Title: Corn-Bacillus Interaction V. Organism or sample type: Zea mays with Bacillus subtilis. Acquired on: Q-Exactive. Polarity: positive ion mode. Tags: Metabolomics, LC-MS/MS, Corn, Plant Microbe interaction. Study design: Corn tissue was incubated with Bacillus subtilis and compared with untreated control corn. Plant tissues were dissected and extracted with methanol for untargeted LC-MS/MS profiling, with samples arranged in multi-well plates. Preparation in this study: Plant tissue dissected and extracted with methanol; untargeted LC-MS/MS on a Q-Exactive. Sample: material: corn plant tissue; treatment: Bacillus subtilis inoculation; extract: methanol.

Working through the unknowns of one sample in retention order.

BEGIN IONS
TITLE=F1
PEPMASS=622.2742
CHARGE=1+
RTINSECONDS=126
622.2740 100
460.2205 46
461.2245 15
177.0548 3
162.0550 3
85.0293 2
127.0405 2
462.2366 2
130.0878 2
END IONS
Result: Likely formula C31H41N3O9 ([M+Na]+, ion C31H41N3NaO9+). Estimated probability 0.85.
Chance of each structure for C31H41N3O9 [M+Na]+: O=C1CC(c2ccc(OC3OC(CO)C(O)C(O)C3O)cc2)NCCCCN(C(=O)C=Cc2ccc(O)cc2)CCCN1 (in silico): 0.09; NCCCNCCCC(C(=O)C=Cc1ccc(O)cc1)N(C(=O)C=Cc1ccc(O)cc1)C1OC(CO)C(O)C(O)C1O: 0.09; O=C(C=Cc1ccc(O)cc1)NCCCCNCCCNC(=O)C=Cc1ccc(OC2OC(CO)C(O)C(O)C2O)cc1 (in silico): 0.03; O=C(C=Cc1ccc(OC2OC(CO)C(O)C(O)C2O)cc1)NCCCCNCCCNC(=O)C=Cc1ccc(O)cc1 (in silico): 0.03; other: 0.76
Annotated peaks: 85.0293 = C4H5O2+; 162.0550 = C9H8NO2+; 177.0548 = C10H9O3+; 460.2205 = C25H31N3NaO4+ (C6H10O5 lost); 622.2740 = C31H41N3NaO9+ (precursor)

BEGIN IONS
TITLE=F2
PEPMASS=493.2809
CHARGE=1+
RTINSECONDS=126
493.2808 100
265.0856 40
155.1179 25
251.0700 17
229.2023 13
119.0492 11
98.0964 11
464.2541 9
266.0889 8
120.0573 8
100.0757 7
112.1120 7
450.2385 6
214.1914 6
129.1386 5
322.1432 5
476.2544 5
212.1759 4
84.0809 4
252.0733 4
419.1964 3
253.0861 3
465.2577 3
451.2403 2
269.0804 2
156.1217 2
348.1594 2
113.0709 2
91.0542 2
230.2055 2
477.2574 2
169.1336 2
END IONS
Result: [M+H]+ of C28H36N4O4; a weak lead is O=C1C2c3cc(ccc3OC2c2ccc(O)cc2)C2CC(O)=NCCCN1CCCCNCCCN2 or something close to it. Class: 2-arylbenzofuran flavonoids. Estimated probability 0.52.
Chance of each structure for C28H36N4O4 [M+H]+: O=C1C2c3cc(ccc3OC2c2ccc(O)cc2)C2CC(O)=NCCCN1CCCCNCCCN2: 0.35; O=C1CC2NCCCNCCCCN(CCCN1)C(=O)C=Cc1ccc(O)c(c1)Oc1ccc2cc1: 0.12; O=C1CC2NCCCNCCCCN(CCCN1)C(=O)C1c3c(cccc32)OC1c1ccc(O)cc1: 0.11; O=C1CC2NCCCCNCCCN(CCCN1)C(=O)C1c3cc2ccc3OC1c1ccc(O)cc1: 0.06; other: 0.36
Annotated peaks: 84.0809 = C5H10N+; 91.0542 = C7H7+; 98.0964 = C6H12N+; 100.0757 = C5H10NO+; 112.1120 = C7H14N+; 113.0709 = C5H9N2O+; 119.0492 = C8H7O+; 120.0573 = C8H8O+•; 129.1386 = C7H17N2+; 155.1179 = C8H15N2O+; 169.1336 = C9H17N2O+; 212.1759 = C11H22N3O+; 214.1914 = C11H24N3O+; 229.2023 = C11H25N4O+; 251.0700 = C16H11O3+; 253.0861 = C16H13O3+; 265.0856 = C17H13O3+; 269.0804 = C16H13O4+; 322.1432 = C20H20NO3+ (C8H17N3O lost); 348.1594 = C22H22NO3+ (C6H15N3O lost); 419.1964 = C25H27N2O4+ (C3H10N2 lost); 450.2385 = C26H32N3O4+ (C2H5N lost); 464.2541 = C27H34N3O4+ (CH3N lost); 476.2544 = C28H34N3O4+ (NH3 lost); 493.2808 = C28H37N4O4+ (precursor)

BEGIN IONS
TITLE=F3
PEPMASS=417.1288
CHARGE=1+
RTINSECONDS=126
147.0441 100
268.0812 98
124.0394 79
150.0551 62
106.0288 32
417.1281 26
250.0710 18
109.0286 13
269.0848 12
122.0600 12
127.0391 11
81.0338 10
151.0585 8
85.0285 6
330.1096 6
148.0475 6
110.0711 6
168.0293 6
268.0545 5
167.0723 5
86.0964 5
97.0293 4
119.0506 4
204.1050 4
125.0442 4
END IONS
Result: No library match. Tentative formulas, best first: C20H21N2O8+ 0.61. Top candidate: [M+H]+ of C20H20N2O8. Under C20H21N2O8+: main product ions: 268.0812 C12H14NO6+, 250.0710 C12H12NO5+, 168.0293 C7H6NO4+, 150.0551 C8H8NO2+, 147.0441 C9H7O2+, 127.0391 C6H7O3+, 124.0394 C6H6NO2+, 122.0600 C7H8NO+, 109.0286 C6H5O2+, 106.0288 C6H4NO+, 97.0293 C5H5O2+, 86.0964 C5H12N+, 85.0285 C4H5O2+, 81.0338 C5H5O+.

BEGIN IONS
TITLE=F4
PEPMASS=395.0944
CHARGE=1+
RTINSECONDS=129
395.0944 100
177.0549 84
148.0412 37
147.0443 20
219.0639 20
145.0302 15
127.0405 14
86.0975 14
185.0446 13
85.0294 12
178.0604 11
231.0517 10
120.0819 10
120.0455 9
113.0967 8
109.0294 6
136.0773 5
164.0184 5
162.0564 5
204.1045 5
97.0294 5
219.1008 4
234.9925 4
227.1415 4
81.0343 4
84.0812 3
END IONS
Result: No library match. Formula: undetermined. Precursor loses C6H8O6 to 219.0639. By mass alone: 113.0967 C7H13O+, 109.0294 C6H5O2+, 97.0294 C5H5O2+, 85.0294 C4H5O2+.

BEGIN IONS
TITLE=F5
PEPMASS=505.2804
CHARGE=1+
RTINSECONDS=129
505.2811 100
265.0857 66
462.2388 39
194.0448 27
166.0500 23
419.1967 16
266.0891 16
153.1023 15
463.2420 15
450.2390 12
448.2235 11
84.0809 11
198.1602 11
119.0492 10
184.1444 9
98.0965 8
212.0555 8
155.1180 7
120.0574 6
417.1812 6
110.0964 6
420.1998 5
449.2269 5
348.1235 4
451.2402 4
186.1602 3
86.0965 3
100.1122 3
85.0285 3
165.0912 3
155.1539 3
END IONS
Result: Ion formula probably C29H37N4O4+. Estimated probability 0.59.
Annotated peaks: 84.0809 = C5H10N+; 85.0285 = C4H5O2+; 86.0965 = C5H12N+; 98.0965 = C6H12N+; 100.1122 = C6H14N+; 110.0964 = C7H12N+; 119.0492 = C8H7O+; 153.1023 = C8H13N2O+; 155.1180 = C8H15N2O+; 155.1539 = C9H19N2+; 165.0912 = C10H13O2+; 166.0500 = C8H8NO3+; 184.1444 = C9H18N3O+; 186.1602 = C9H20N3O+; 194.0448 = C9H8NO4+; 198.1602 = C10H20N3O+; 265.0857 = C17H13O3+; 348.1235 = C21H18NO4+ (C8H19N3 lost); 417.1812 = C25H25N2O4+ (C4H12N2 lost); 419.1967 = C25H27N2O4+ (C4H10N2 lost); 448.2235 = C26H30N3O4+ (C3H7N lost); 450.2390 = C26H32N3O4+ (C3H5N lost); 462.2388 = C27H32N3O4+ (C2H5N lost); 505.2811 = C29H37N4O4+ (precursor)

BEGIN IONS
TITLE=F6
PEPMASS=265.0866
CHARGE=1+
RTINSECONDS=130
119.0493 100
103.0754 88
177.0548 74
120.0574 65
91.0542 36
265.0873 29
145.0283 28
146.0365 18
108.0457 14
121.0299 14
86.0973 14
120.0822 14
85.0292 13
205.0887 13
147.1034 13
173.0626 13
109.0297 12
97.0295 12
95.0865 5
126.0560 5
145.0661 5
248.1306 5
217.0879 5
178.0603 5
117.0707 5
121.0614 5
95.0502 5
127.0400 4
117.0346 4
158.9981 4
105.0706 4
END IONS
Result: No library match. Formula: undetermined. By mass alone: 126.0560 C6H8NO2+, 95.0865 C7H11+, 91.0542 C7H7+, 86.0973 C5H12N+, 85.0292 C4H5O2+. Commonly read as 91.0542 (benzyl or tropylium), though other structures fit.

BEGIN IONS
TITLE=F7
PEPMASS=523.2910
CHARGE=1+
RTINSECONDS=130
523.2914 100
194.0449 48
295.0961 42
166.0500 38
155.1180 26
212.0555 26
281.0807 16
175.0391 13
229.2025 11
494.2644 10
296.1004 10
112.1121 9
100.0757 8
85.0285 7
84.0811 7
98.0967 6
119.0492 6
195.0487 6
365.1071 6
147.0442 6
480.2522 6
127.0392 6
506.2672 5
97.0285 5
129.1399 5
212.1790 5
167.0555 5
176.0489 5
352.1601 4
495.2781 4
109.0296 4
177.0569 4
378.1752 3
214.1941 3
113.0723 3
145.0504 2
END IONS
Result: Likely formula C29H38N4O5 ([M+H]+, ion C29H39N4O5+). A better scan would help confirm this. Estimated probability 0.81.
Chance of each structure for C29H38N4O5 [M+H]+: Ephedradine B, COc1cc(C2Oc3ccc4cc3C2C(=O)N2CCCCNCCCNC4CC(O)=NCCC2)ccc1O: 0.09; COc1cc2cc3c1OC(c1ccc(O)cc1)C3C(=O)N1CCCCNCCCNC2CC(=O)NCCC1: 0.05; COc1ccc(C2Oc3c(O)cc4cc3C2C(=O)N2CCCCNCCCNC4CC(=O)NCCC2)cc1 (in silico): 0.04; other: 0.82
Annotated peaks: 84.0811 = C5H10N+; 85.0285 = C4H5O2+; 97.0285 = C5H5O2+; 98.0967 = C6H12N+; 100.0757 = C5H10NO+; 112.1121 = C7H14N+; 119.0492 = C8H7O+; 127.0392 = C6H7O3+; 147.0442 = C9H7O2+; 155.1180 = C8H15N2O+; 166.0500 = C8H8NO3+; 175.0391 = C10H7O3+; 194.0449 = C9H8NO4+; 212.0555 = C9H10NO5+; 229.2025 = C11H25N4O+; 295.0961 = C18H15O4+; 480.2522 = C27H34N3O5+ (C2H5N lost); 494.2644 = C28H36N3O5+ (CH3N lost); 506.2672 = C29H36N3O5+ (NH3 lost); 523.2914 = C29H39N4O5+ (precursor)

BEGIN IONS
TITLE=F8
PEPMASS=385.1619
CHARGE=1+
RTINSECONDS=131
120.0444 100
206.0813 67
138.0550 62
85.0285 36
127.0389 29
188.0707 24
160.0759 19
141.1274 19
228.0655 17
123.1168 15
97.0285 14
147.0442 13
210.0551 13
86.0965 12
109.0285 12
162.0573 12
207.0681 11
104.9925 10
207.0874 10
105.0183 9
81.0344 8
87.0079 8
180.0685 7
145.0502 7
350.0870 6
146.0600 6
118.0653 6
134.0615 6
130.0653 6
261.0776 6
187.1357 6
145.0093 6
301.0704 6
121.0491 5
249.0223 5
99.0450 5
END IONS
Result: Likely formula C17H21NO8 ([M+NH4]+, ion C17H25N2O8+). Estimated probability 0.73.
Annotated peaks: 81.0344 = C5H5O+; 85.0285 = C4H5O2+; 86.0965 = C5H12N+; 87.0079 = C3H3O3+; 97.0285 = C5H5O2+; 99.0450 = C5H7O2+; 105.0183 = C3H5O4+; 109.0285 = C6H5O2+; 118.0653 = C8H8N+; 120.0444 = C7H6NO+; 123.1168 = C9H15+; 127.0389 = C6H7O3+; 130.0653 = C9H8N+; 138.0550 = C7H8NO2+; 141.1274 = C9H17O+; 145.0502 = C6H9O4+; 146.0600 = C9H8NO+; 147.0442 = C9H7O2+; 160.0759 = C10H10NO+; 188.0707 = C11H10NO2+ (C6H15NO6 lost); 206.0813 = C11H12NO3+ (C6H13NO5 lost); 207.0681 = C14H9NO+•; 210.0551 = C13H8NO2+ (C4H17NO6 lost)

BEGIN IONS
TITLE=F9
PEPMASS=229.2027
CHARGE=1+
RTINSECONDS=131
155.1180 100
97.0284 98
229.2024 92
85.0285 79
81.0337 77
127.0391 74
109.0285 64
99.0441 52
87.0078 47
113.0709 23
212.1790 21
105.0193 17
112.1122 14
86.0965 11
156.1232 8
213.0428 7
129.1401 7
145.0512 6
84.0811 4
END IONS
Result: Ion formula C11H25N4O+; adduct and structure open. A better scan would help confirm this.

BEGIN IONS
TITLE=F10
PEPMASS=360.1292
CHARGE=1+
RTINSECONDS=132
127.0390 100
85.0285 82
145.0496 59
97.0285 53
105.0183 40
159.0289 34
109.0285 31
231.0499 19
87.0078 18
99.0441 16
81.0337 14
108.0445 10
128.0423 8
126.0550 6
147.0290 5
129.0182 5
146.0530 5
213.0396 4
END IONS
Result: Likely O=C(O)CC(=O)OCC1OC(Oc2ccccc2)C(O)C(O)C1O or a close isomer (C15H18O9, [M+NH4]+). Estimated probability 0.72.
Chance of each structure for C15H18O9 [M+NH4]+: O=C(O)CC(=O)OCC1OC(Oc2ccccc2)C(O)C(O)C1O: 0.72; other: 0.28
Annotated peaks: 81.0337 = C5H5O+; 85.0285 = C4H5O2+; 87.0078 = C3H3O3+; 97.0285 = C5H5O2+; 99.0441 = C5H7O2+; 105.0183 = C3H5O4+; 109.0285 = C6H5O2+; 127.0390 = C6H7O3+; 129.0182 = C5H5O4+; 145.0496 = C6H9O4+; 147.0290 = C5H7O5+; 159.0289 = C6H7O5+; 213.0396 = C9H9O6+ (C6H13NO3 lost); 231.0499 = C9H11O7+ (C6H11NO2 lost)

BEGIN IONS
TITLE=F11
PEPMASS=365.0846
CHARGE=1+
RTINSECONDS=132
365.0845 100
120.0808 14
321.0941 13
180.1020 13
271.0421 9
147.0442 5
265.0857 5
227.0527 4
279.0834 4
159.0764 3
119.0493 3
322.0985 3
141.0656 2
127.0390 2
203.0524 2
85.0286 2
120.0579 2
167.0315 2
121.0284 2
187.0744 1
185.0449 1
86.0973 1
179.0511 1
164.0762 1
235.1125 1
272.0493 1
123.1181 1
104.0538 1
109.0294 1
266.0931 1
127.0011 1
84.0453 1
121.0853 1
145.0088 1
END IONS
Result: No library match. Formula: undetermined. Precursor loses CO2 to 321.0941, C3H2O3 to 279.0834. By mass alone: 159.0764 C6H11N2O3+, 141.0656 C6H9N2O2+, 120.0808 C8H10N+, 109.0294 C6H5O2+, 86.0973 C5H12N+, 85.0286 C4H5O2+, 84.0453 C4H6NO+. Commonly read as 120.0808 (phenylalanine immonium), though other structures fit.

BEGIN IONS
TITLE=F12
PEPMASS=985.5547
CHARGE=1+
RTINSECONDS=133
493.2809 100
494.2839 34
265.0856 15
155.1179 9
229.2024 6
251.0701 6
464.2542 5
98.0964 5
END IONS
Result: Ion formula probably C56H73N8O8+. Estimated probability 0.62.
Annotated peaks: 98.0964 = C6H12N+; 155.1179 = C8H15N2O+; 229.2024 = C11H25N4O+; 251.0701 = C16H11O3+

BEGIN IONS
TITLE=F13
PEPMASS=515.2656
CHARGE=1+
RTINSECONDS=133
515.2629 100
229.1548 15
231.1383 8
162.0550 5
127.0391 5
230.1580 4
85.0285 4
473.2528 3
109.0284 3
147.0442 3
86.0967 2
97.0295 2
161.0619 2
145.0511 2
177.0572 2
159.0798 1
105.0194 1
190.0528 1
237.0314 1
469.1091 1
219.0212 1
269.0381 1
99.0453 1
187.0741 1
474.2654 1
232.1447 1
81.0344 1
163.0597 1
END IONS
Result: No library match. Formula: undetermined. By mass alone: 86.0967 C5H12N+, 85.0285 C4H5O2+, 81.0344 C5H5O+. Commonly read as 86.0967 (leucine or isoleucine immonium), though other structures fit.

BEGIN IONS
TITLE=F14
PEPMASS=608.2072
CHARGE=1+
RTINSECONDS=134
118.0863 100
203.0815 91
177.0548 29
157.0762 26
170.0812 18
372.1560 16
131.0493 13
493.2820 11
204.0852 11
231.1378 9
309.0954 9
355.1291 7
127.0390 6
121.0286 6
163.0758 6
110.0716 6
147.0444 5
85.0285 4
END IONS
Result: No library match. Formula: undetermined. By mass alone: 157.0762 C10H9N2+, 118.0863 C5H12NO2+.

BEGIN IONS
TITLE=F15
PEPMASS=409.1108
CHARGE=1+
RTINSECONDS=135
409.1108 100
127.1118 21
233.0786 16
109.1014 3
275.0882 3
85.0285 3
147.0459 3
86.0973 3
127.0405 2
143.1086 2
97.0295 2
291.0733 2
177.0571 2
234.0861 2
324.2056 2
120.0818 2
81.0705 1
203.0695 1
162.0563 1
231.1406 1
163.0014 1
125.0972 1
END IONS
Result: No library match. Formula: undetermined. Precursor loses C6H8O6 to 233.0786. By mass alone: 120.0818 C8H10N+, 109.1014 C8H13+, 86.0973 C5H12N+, 85.0285 C4H5O2+, 81.0705 C6H9+.

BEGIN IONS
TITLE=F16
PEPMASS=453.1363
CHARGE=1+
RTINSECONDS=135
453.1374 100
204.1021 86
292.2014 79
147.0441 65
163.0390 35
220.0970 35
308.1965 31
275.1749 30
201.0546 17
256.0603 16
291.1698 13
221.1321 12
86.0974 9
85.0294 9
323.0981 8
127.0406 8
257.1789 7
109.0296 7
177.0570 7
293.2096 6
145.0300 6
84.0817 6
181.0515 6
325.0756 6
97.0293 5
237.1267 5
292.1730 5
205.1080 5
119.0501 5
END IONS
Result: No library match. Formula: undetermined. By mass alone: 97.0293 C5H5O2+, 86.0974 C5H12N+, 85.0294 C4H5O2+, 84.0817 C5H10N+.
